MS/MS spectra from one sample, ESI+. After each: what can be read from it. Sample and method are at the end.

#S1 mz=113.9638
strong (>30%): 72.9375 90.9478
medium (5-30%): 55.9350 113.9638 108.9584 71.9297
Likely inorganic or metal-containing ion. Elutes at 0.0 min.

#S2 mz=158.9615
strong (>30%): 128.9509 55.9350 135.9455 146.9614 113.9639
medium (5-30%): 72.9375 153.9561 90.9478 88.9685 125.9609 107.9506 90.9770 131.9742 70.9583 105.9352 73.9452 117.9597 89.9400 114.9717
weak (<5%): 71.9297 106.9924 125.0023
Likely inorganic or metal-containing ion. Elutes at 0.0 min.

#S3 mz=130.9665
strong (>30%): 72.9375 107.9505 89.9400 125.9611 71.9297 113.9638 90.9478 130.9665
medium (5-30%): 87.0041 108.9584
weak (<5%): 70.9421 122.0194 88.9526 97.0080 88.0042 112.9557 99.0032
Likely inorganic or metal-containing ion. Elutes at 0.0 min.

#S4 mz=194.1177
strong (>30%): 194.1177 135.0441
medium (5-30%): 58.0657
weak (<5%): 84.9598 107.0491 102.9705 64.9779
Tentatively (4-carboxyphenyl)methyl-trimethylazanium, C[N+](C)(C)Cc1ccc(C(=O)O)cc1 (C11H16NO2, [M]+). Elutes at 0.0 min.
Structure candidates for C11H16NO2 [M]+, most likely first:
- (4-carboxyphenyl)methyl-trimethylazanium, C[N+](C)(C)Cc1ccc(C(=O)O)cc1: 0.58
- (3-carboxyphenyl)methyl-trimethylazanium, C[N+](C)(C)Cc1cccc(C(=O)O)c1: 0.06
- not listed: 0.36
Peak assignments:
- m/z 194.1177 C11H16NO2+ (precursor)
- m/z 135.0441 C8H7O2+ loss of C3H9N
- m/z 58.0657 C3H8N+

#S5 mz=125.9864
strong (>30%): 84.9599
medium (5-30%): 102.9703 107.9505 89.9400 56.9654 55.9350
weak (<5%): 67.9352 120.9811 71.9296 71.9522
Likely inorganic or metal-containing ion. Elutes at 0.1 min.

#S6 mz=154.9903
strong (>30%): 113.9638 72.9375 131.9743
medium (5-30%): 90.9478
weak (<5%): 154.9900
Likely inorganic or metal-containing ion. Elutes at 0.1 min.

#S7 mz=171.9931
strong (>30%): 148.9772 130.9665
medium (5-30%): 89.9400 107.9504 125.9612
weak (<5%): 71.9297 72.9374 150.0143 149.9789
Likely inorganic or metal-containing ion. Elutes at 0.1 min.

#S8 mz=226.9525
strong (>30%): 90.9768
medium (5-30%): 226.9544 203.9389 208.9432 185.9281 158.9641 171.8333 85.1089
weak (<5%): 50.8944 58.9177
Likely inorganic or metal-containing ion. Elutes at 0.1 min.

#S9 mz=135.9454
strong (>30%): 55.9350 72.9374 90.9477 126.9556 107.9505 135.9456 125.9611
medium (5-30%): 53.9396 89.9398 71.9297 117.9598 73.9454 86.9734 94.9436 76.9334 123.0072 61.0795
Likely inorganic or metal-containing ion. Elutes at 0.1 min.

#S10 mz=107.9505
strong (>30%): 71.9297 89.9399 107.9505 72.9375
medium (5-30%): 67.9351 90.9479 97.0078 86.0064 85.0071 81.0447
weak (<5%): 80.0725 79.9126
Likely inorganic or metal-containing ion. Elutes at 0.1 min.

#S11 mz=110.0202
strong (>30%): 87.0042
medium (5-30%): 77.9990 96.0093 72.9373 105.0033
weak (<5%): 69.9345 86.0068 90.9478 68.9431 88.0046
Likely magnesium adduct ion: MgC2H4N3O+. Elutes at 0.2 min.

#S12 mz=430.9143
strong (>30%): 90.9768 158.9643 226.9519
Likely salt cluster ion: C6H6O12Na7+. Elutes at 0.2 min.

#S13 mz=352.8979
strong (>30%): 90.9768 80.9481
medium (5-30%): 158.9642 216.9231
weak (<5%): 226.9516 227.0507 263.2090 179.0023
Likely inorganic or metal-containing ion. Elutes at 0.3 min.

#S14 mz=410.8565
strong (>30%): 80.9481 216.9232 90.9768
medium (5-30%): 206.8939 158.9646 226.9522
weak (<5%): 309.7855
Likely inorganic or metal-containing ion. Elutes at 0.3 min.

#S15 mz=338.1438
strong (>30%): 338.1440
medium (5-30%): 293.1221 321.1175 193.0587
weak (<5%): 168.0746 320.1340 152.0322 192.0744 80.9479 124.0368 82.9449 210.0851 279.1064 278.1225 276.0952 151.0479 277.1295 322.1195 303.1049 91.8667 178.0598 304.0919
Likely N2-Acetyl-glutaminyl-glutamamide, CC(=O)NC(CCC(N)=O)C(=O)NC(CCC(N)=O)C(N)=O or a close isomer (C12H21N5O5, [M+Na]+). Class: Carboxylic acids and derivatives. Elutes at 0.3 min.
Structure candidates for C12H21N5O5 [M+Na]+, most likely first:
- N2-Acetyl-glutaminyl-glutamamide, CC(=O)NC(CCC(N)=O)C(=O)NC(CCC(N)=O)C(N)=O: 0.77
- not listed: 0.23
Peak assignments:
- m/z 338.1440 C12H21N5NaO5+ (precursor)
- m/z 321.1175 C12H18N4NaO5+ loss of NH3
- m/z 320.1340 C12H19N5NaO4+ loss of H2O
- m/z 293.1221 C11H18N4NaO4+ loss of CH3NO
- m/z 279.1064 C10H16N4NaO4+ loss of C2H5NO
- m/z 278.1225 C10H17N5NaO3+ loss of C2H4O2
- m/z 276.0952 C11H15N3NaO4+ loss of CH6N2O
- m/z 210.0851 C7H13N3NaO3+
- m/z 193.0587 C7H10N2NaO3+
- m/z 192.0744 C7H11N3NaO2+
- m/z 178.0598 C6H9N3NaO2+
- m/z 168.0746 C5H11N3NaO2+
- m/z 152.0322 C5H7NNaO3+
- m/z 151.0479 C5H8N2NaO2+
- m/z 124.0368 C4H7NNaO2+

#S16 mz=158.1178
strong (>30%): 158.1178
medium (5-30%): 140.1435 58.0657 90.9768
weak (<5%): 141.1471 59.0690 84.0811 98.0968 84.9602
The ion is C8H16NO2+. Elutes at 0.3 min.

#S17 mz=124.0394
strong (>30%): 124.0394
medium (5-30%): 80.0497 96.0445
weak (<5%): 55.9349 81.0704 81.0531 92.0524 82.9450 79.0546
Likely nicotinic acid, O=C(O)c1cccnc1 (C6H5NO2, [M+H]+). Class: Pyridines and derivatives. Elutes at 0.3 min.
Structure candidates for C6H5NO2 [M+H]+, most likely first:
- nicotinic acid, O=C(O)c1cccnc1: 0.74
- Isonicotinic acid, O=C(O)c1ccncc1: 0.09
- 1,4-dihydrofuro[3,4-b]pyrrol-6-one, O=C1OCc2cc[nH]c21: 0.05
- not listed: 0.12
Peak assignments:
- m/z 124.0394 C6H6NO2+ (precursor)
- m/z 96.0445 C5H6NO+ loss of CO
- m/z 80.0497 C5H6N+ loss of CO2

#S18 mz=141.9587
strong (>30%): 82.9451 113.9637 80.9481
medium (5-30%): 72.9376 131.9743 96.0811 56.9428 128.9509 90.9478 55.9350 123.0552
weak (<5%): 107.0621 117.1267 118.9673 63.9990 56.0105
Likely inorganic or metal-containing ion. Elutes at 0.4 min.

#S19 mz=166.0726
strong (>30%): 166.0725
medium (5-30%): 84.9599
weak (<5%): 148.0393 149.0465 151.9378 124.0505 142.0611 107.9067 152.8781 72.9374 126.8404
C6H8N5O+; most likely C6H7N5O as [M+H]+. No structure assigned. Elutes at 0.4 min.

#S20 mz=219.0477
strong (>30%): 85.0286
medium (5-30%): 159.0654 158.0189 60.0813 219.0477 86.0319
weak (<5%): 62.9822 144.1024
C6H12NaO7+; most likely C6H12O7 as [M+Na]+. No structure assigned. Elutes at 0.4 min.
Structure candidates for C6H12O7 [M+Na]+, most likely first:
- 6-hydroperoxycyclohexane-1,2,3,4,5-pentol, OOC1C(O)C(O)C(O)C(O)C1O: 0.05
- 6-(hydroperoxymethyl)oxane-2,3,4,5-tetrol, OOCC1OC(O)C(O)C(O)C1O: 0.05
- 1-(dioxiran-3-yl)pentane-1,2,3,4,5-pentol, OCC(O)C(O)C(O)C(O)C1OO1: 0.05
- 2-hydroperoxy-6-(hydroxymethyl)oxane-3,4,5-triol, OCC1OC(OO)C(O)C(O)C1O: 0.03
- not listed: 0.82
Peak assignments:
- m/z 219.0477 C6H12NaO7+ (precursor)
- m/z 85.0286 C4H5O2+

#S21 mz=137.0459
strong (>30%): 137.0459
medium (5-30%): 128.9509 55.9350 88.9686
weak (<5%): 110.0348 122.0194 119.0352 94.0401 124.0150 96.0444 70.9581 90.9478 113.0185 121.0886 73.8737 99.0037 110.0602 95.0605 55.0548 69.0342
C5H5N4O+; most likely C5H4N4O as [M+H]+. No structure assigned. Elutes at 0.4 min.

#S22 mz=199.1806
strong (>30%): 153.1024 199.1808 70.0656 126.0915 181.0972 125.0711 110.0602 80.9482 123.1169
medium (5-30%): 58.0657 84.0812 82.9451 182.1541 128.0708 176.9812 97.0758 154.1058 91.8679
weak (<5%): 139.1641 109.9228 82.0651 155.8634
The ion is C11H23N2O+. This scan alone may not settle the call. Elutes at 0.4 min.

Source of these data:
Species: Pseudomonas psychrophila
Mass spectrometer: Q Exactive
Preparation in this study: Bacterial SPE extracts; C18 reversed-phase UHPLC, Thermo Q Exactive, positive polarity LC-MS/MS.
Method: C18 RP, positive, Q Exactive
Project: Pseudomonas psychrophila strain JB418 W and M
